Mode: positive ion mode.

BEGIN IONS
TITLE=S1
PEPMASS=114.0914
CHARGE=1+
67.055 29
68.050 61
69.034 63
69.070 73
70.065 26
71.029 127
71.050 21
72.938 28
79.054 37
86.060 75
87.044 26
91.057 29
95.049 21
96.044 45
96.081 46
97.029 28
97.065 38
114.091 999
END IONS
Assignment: Neutral losses: C2H4 to 86.060, CH3NO to 69.070, C2H7N to 69.034, C2H6O to 68.050. C6H12NO+; most likely C6H11NO as [M+H]+. No structure assigned. (p = 0.74). Observed at 2.2 min.

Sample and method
Acquired on: Q Exactive
Method: no injection blank
Run type: blank
